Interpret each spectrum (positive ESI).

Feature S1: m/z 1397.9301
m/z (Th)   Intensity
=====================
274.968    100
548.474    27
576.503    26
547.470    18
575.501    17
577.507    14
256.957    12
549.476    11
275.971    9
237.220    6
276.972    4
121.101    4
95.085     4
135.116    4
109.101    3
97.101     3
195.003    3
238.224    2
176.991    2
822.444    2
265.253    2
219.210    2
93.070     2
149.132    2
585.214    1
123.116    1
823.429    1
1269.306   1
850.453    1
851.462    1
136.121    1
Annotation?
Ion formula probably C75H138NaO17P2+. What was isolated is the M+2 isotope of that ion. Observed at 65.2 min.

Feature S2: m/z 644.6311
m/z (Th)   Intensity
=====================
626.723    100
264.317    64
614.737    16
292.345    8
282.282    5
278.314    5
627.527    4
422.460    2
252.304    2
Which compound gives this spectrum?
Reads as inorganic or metal-containing ion. Confidence 0.80. Observed at 65.2 min.

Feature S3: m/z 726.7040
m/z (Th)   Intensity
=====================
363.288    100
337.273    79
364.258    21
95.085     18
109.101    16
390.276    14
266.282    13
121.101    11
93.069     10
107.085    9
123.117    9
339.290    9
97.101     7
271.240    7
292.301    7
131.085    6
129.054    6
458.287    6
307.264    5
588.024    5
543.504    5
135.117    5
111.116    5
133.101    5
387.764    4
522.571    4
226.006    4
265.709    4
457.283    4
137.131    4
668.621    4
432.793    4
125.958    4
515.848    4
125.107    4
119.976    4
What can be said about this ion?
Small ions: 121.101 C9H13+, 109.101 C8H13+, 107.085 C8H11+, 95.085 C7H11+, 93.069 C7H9+. Formula: undetermined. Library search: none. Observed at 65.3 min.

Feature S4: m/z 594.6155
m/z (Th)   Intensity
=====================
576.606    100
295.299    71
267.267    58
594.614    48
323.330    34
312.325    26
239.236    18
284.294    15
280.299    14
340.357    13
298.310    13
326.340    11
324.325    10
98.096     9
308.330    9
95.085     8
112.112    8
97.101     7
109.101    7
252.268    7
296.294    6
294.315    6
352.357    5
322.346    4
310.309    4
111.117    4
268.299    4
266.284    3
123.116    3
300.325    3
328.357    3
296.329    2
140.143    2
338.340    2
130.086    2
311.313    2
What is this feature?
Precursor loses H2O to 576.606. Ion C39H80NO2+, likely [M+H]+ of C39H79NO2; structure open. A better scan would help confirm this. Confidence 0.72. Observed at 65.3 min.

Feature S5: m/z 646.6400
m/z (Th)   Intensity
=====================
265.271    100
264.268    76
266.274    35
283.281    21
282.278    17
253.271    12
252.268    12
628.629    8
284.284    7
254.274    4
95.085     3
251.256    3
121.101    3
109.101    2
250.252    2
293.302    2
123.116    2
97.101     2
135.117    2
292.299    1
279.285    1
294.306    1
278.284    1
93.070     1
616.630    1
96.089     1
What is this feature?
Ion formula probably C43H82NO2+. What was isolated is the M+2 isotope of that ion. Observed at 65.4 min.

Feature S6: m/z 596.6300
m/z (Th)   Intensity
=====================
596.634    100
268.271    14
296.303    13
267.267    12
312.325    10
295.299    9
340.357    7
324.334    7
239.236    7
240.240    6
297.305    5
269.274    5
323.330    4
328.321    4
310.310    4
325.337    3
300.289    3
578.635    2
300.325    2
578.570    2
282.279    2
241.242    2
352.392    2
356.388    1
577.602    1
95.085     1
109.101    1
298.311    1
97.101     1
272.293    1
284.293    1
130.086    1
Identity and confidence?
Reads as inorganic or metal-containing ion. A better scan would help confirm this. Confidence 0.75. Observed at 65.6 min.

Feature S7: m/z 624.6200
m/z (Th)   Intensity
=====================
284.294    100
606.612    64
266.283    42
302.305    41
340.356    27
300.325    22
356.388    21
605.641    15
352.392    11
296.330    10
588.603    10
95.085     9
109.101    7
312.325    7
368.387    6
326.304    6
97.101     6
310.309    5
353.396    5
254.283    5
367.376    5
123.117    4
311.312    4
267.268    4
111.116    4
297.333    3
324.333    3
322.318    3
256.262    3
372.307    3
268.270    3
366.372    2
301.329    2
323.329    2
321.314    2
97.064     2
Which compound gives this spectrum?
Precursor loses H2O to 606.612. Small ions: 109.101 C8H13+, 97.101 C7H13+, 95.085 C7H11+. Formula: undetermined. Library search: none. Observed at 65.6 min.

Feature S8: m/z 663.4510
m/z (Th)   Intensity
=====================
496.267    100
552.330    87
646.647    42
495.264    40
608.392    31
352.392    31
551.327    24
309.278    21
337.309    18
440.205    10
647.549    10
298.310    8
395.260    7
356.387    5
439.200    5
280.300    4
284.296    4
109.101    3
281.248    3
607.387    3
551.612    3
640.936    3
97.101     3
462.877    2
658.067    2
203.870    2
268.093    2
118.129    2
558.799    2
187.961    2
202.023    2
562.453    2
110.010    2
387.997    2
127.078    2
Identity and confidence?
The ion is C42H64O4P+. Some main peaks are unassigned, so the spectrum may be mixed. Observed at 65.7 min.

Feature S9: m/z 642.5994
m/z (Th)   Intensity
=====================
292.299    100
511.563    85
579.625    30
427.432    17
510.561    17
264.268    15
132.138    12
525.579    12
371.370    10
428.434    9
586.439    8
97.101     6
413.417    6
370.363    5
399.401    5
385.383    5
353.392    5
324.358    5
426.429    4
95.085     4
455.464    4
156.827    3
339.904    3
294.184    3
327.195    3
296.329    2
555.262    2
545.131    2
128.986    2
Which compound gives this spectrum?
Precursor loses C5H8O4 to 510.561. Tentatively the lipid Cer 39:0;O4 (C39H79NO5, [M+H]+). Confidence 0.66. Observed at 65.7 min.

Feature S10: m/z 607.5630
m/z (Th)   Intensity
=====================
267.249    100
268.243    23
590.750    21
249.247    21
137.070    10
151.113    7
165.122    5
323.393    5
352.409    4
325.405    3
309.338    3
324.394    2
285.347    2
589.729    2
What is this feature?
The ion is C39H75O4+. A better scan would help confirm this. Observed at 65.8 min.

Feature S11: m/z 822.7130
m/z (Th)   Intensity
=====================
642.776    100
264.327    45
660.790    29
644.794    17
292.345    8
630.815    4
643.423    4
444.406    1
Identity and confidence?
The ion is C50H96NO7+. A better scan would help confirm this. Some main peaks are unassigned, so the spectrum may be mixed. Observed at 65.9 min.

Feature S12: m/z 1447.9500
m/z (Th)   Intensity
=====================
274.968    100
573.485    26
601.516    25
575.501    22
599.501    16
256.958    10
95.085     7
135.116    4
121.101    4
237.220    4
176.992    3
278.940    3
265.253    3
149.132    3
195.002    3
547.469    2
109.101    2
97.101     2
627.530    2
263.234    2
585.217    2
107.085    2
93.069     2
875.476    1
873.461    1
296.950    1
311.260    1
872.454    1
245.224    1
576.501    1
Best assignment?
Ion formula probably C79H142NaO17P2+. Confidence 0.66. Observed at 65.9 min.

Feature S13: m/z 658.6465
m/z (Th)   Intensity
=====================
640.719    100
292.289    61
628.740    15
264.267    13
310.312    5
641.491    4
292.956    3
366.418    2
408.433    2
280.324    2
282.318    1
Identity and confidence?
The ion is C44H84NO2+. A better scan would help confirm this. Some main peaks are unassigned, so the spectrum may be mixed. Observed at 66.0 min.

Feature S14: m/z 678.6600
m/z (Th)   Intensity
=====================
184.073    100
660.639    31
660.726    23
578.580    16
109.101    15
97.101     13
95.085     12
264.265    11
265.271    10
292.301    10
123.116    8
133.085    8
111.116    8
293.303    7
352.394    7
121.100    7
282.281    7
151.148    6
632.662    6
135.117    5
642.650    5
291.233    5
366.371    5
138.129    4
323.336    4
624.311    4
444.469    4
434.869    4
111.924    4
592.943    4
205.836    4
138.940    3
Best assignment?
Small ions: 123.116 C9H15+, 111.116 C8H15+, 109.101 C8H13+, 97.101 C7H13+, 95.085 C7H11+. Formula: undetermined. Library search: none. Observed at 66.1 min.

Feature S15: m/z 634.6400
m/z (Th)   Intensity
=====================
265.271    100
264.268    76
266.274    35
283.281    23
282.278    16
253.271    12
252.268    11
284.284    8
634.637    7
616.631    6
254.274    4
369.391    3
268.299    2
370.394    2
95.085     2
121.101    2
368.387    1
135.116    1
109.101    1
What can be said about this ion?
Reads as inorganic or metal-containing ion. A better scan would help confirm this. Confidence 0.75. Observed at 66.3 min.

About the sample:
Sample origin: Homo sapiens
Instrument: LTQ Orbitrap Velos
Run details: material: primary human airway epithelial cells; method: lipidomics LC-MS/MS positive mode, HSS T3 column, LTQ Orbitrap Velos; treatment: icMERS-CoV infection; time: 24 h
Project: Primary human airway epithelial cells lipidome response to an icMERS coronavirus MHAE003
